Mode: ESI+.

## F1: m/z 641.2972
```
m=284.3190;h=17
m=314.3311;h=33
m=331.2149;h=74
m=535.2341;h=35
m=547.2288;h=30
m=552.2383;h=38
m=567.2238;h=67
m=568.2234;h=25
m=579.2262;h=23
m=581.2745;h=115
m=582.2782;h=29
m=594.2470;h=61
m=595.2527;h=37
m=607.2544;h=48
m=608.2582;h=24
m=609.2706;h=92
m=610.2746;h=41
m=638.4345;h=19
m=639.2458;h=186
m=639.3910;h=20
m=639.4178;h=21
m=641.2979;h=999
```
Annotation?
Neutral losses: CH4O to 609.2706, C2H6O to 595.2527, C2H4O2 to 581.2745. RT 350 s.

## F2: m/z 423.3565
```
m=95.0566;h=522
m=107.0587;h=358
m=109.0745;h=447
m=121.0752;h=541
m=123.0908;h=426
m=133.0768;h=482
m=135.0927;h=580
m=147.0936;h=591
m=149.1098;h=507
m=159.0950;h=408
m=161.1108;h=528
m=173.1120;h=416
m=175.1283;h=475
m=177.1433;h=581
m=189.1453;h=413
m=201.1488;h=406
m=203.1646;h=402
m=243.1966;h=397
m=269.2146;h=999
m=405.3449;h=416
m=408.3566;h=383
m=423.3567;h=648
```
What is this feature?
Neutral losses: H2O to 405.3449. RT 391 s.

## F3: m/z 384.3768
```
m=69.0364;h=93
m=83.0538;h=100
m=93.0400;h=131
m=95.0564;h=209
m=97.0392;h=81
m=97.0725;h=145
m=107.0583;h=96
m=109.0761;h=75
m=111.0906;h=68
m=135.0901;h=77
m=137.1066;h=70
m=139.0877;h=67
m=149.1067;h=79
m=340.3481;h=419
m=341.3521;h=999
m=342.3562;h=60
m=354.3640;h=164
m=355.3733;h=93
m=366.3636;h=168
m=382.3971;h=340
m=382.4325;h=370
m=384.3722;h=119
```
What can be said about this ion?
Fragments with one fitting formula: 109.0761 C6H9N2+, 97.0392 C4H5N2O+. RT 438 s.

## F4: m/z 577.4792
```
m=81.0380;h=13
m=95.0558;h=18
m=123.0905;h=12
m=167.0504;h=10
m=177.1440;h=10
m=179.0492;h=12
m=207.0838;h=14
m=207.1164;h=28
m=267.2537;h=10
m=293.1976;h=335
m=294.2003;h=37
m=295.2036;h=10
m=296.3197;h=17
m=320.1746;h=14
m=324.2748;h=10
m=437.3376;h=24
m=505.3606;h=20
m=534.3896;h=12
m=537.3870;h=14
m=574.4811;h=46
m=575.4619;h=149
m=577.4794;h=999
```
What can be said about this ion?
Formula candidates: C31H65N2O7+, score 0.10. RT 450 s.

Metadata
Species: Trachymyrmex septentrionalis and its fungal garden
Mass spectrometer: impact HD
Sample: material: fungus garden; extract: dichloromethane:methanol 2:1; chamber: bottom; latitude and longitude as deposited: 34.92 N, 79.35 W
Study: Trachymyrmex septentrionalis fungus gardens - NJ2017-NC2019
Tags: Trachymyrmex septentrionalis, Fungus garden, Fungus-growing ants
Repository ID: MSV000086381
